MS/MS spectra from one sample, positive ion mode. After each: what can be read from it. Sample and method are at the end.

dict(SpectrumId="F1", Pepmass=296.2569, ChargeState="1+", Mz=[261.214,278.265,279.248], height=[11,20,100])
The ion is C18H34NO2+. This scan alone may not settle the call. Much of the strong signal is not assigned to this ion. RT 375 s.

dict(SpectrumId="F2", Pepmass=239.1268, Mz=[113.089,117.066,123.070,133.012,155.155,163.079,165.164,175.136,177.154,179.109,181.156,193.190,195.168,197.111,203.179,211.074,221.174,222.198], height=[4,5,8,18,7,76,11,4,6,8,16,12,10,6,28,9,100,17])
Ion formula probably C13H19O4+. This scan alone may not settle the call. Much of the strong signal is not assigned to this ion. RT 384 s.

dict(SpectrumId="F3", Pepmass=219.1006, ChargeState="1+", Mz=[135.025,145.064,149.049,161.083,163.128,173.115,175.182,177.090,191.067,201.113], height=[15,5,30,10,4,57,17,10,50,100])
The ion is C13H15O3+. This scan alone may not settle the call. Much of the strong signal is not assigned to this ion. RT 399 s.

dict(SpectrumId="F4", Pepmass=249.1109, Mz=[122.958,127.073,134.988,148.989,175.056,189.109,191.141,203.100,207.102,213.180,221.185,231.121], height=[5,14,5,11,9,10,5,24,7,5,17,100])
The ion is C14H17O4+. This scan alone may not settle the call. Much of the strong signal is not assigned to this ion. RT 402 s.

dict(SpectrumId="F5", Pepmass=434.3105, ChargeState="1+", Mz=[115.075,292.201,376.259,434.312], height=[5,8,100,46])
C23H40N5O3+; most likely C23H39N5O3 as [M+H]+. No structure assigned. This scan alone may not settle the call. Confidence 0.71. RT 419 s.
Peak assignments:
- m/z 115.075 C6H11O2+
- m/z 292.201 C16H26N3O2+
- m/z 376.259 C21H34N3O3+ (loss of C2H6N2)
- m/z 434.312 C23H40N5O3+ precursor

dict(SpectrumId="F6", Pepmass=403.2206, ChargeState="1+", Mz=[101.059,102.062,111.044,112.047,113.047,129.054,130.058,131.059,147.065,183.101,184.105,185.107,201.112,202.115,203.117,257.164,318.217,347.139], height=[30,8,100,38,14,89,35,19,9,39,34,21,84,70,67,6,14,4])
Probably not a sample metabolite as such: magnesium adduct ion, MgC16H35N4O4S+. Confidence 0.52. RT 440 s.

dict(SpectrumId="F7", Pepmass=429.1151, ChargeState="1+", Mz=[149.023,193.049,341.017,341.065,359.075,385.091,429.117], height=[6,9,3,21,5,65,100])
C22H21O9+; most likely C22H20O9 as [M+H]+. No structure assigned. Confidence 0.82. RT 442 s.
Structure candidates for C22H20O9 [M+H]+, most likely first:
- O=C1OCCOCCOC(=O)c2cccc(c2)C(=O)OCCOC(=O)c2cccc1c2 (27%)
- O=C1OCCOCCOC(=O)c2ccc(cc2)C(=O)OCCOC(=O)c2ccc1cc2 (27%)
- not listed (46%)
Peak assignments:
- m/z 149.023 C8H5O3+
- m/z 193.049 C10H9O4+
- m/z 341.065 C18H13O7+ (loss of C4H8O2)
- m/z 359.075 C18H15O8+ (loss of C4H6O)
- m/z 385.091 C20H17O8+ (loss of C2H4O)
- m/z 429.117 C22H21O9+ precursor

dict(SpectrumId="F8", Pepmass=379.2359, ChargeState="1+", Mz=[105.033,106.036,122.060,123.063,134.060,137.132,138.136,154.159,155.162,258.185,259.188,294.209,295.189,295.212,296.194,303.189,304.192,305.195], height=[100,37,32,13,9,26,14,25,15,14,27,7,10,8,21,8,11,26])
Low-mass fragments fit 154.159 C10H20N+, 137.132 C10H17+, 122.060 C7H8NO+. RT 474 s.

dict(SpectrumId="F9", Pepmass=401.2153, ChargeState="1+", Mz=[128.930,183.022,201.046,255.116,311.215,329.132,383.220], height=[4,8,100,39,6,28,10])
The ion is C20H33O8+. This scan alone may not settle the call. Much of the strong signal is not assigned to this ion. RT 479 s.

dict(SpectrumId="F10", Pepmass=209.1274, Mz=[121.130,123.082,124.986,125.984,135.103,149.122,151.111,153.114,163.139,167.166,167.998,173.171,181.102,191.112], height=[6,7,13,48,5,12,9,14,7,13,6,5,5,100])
Ion formula probably C11H17N2O2+. Much of the strong signal is not assigned to this ion. RT 502 s.

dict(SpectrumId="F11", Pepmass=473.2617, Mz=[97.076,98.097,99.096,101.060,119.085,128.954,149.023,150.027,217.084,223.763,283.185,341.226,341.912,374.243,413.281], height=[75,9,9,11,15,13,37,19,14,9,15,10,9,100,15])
Low-mass fragments fit 119.085 C9H11+, 101.060 C5H9O2+, 98.097 C6H12N+, 97.076 C5H9N2+. RT 510 s.

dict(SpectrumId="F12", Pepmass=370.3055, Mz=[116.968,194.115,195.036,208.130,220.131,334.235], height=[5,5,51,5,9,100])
Ion formula probably C20H40N3O3+. This scan alone may not settle the call. Much of the strong signal is not assigned to this ion. RT 519 s.

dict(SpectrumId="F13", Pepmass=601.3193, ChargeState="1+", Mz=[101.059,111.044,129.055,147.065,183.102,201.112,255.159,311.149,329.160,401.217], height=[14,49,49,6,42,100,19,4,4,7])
[M+H]+ of C30H48O12, probably (AA-BD)3 cyclic, O=C1CCCCC(=O)OCCCCOC(=O)CCCCC(=O)OCCCCOC(=O)CCCCC(=O)OCCCCO1. Confidence 0.81. RT 532 s.
Structure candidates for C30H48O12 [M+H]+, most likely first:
- (AA-BD)3 cyclic, O=C1CCCCC(=O)OCCCCOC(=O)CCCCC(=O)OCCCCOC(=O)CCCCC(=O)OCCCCO1 (81%)
- not listed (19%)
Peak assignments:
- m/z 101.059 C5H9O2+
- m/z 111.044 C6H7O2+
- m/z 129.055 C6H9O3+
- m/z 147.065 C6H11O4+
- m/z 183.102 C10H15O3+
- m/z 201.112 C10H17O4+
- m/z 255.159 C14H23O4+
- m/z 311.149 C16H23O6+
- m/z 329.160 C16H25O7+
- m/z 401.217 C20H33O8+

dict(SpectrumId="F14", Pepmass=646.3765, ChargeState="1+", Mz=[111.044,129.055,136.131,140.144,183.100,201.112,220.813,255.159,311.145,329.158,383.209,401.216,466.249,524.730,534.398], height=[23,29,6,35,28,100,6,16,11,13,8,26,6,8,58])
Ion formula probably C32H56NO12+. Confidence 0.65. RT 544 s.
Peak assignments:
- m/z 111.044 C6H7O2+
- m/z 129.055 C6H9O3+
- m/z 183.100 C10H15O3+
- m/z 201.112 C10H17O4+
- m/z 255.159 C14H23O4+
- m/z 329.158 C16H25O7+
- m/z 401.216 C20H33O8+

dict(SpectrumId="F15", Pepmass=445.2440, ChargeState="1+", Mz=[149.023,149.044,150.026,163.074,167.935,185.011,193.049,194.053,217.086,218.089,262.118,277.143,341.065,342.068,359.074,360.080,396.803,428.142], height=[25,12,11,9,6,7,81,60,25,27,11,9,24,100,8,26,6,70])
Likely siloxane background ion. This scan alone may not settle the call. Confidence 0.93. RT 558 s.

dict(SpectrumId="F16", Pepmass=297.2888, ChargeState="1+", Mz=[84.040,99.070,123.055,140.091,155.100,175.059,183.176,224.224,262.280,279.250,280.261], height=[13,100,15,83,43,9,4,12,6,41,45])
Ion formula probably C18H37N2O+. This scan alone may not settle the call. Much of the strong signal is not assigned to this ion. RT 575 s.

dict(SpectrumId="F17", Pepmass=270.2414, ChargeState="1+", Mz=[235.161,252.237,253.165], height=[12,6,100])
Ion formula probably C16H32NO2+. Much of the strong signal is not assigned to this ion. RT 586 s.

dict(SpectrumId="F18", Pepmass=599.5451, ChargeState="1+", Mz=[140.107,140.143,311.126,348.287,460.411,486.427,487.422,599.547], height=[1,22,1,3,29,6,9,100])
C35H67N8+; most likely C35H66N8 as [M+H]+. No structure assigned. Confidence 0.88. RT 593 s.
Structure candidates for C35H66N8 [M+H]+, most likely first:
- CC(C)(C)CC(C)(C)Nc1nc2nc(n1)N(C1CC(C)(C)NC(C)(C)C1)CCCCCCN2C1CC(C)(C)NC(C)(C)C1 (25%)
- Cc1nc(NC2CCCCC2)nc(N(CCCCCCN(C)C2CC(C)(C)NC(C)(C)C2)C2CC(C)(C)NC(C)(C)C2)n1 (6%)
- not listed (69%)
Peak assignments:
- m/z 140.143 C9H18N+
- m/z 348.287 C18H34N7+
- m/z 460.411 C26H50N7+
- m/z 486.427 C28H52N7+
- m/z 487.422 C27H51N8+
- m/z 599.547 C35H67N8+ precursor

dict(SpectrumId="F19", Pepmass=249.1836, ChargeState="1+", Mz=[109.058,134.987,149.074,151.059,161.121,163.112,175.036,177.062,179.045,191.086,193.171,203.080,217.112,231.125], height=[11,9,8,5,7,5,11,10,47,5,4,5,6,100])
The ion is C16H25O2+. This scan alone may not settle the call. Much of the strong signal is not assigned to this ion. RT 600 s.

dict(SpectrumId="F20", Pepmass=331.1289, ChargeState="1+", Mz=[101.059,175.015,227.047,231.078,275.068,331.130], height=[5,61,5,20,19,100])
Ion formula probably C15H24O6P+. Confidence 0.50. RT 600 s.
Structure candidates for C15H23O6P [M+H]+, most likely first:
- CCCCOP(=O)(OCC1(CO)COC1)Oc1ccccc1 (in silico) (15%)
- not listed (85%)
Peak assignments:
- m/z 101.059 C5H9O2+
- m/z 175.015 C6H8O4P+
- m/z 227.047 C10H12O4P+
- m/z 231.078 C10H16O4P+
- m/z 275.068 C11H16O6P+ (loss of C4H8)
- m/z 331.130 C15H24O6P+ precursor

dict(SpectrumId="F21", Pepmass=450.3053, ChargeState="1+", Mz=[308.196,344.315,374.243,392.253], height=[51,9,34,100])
Not annotated. RT 608 s.

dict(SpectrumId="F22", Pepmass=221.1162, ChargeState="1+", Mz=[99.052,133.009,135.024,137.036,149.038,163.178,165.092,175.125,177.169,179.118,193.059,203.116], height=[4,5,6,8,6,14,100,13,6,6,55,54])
The ion is C13H17O3+. This scan alone may not settle the call. Much of the strong signal is not assigned to this ion. RT 618 s.

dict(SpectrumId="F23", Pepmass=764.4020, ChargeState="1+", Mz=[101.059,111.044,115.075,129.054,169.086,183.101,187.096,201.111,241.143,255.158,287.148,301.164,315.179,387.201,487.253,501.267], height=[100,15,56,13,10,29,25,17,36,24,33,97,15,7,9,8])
Ion formula probably C36H62NO16+. Confidence 0.69. RT 626 s.
Peak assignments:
- m/z 101.059 C5H9O2+
- m/z 111.044 C6H7O2+
- m/z 115.075 C6H11O2+
- m/z 129.054 C6H9O3+
- m/z 169.086 C9H13O3+
- m/z 183.101 C10H15O3+
- m/z 187.096 C9H15O4+
- m/z 201.111 C10H17O4+
- m/z 241.143 C13H21O4+
- m/z 255.158 C14H23O4+
- m/z 287.148 C14H23O6+
- m/z 301.164 C15H25O6+
- m/z 315.179 C16H27O6+
- m/z 387.201 C19H31O8+
- m/z 487.253 C24H39O10+
- m/z 501.267 C25H41O10+

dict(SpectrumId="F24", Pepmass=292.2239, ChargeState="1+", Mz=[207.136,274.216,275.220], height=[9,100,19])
Ion formula probably C16H31NNaO2+. Another ion of the same compound would help confirm this. RT 627 s.

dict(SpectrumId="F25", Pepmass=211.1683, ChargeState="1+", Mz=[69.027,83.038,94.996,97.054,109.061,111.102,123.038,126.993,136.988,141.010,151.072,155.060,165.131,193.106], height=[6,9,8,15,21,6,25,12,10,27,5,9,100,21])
Ion formula probably C13H23O2+. This scan alone may not settle the call. Much of the strong signal is not assigned to this ion. RT 633 s.

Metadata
Organism: Homo sapiens
Mass spectrometer: LTQ Orbitrap Velos
This injection: material: Calu-3 2B4 cells; time: 7 hours; treatment: MERS-CoV delta35 mutant infection; method: lipidomics, positive mode
Dataset: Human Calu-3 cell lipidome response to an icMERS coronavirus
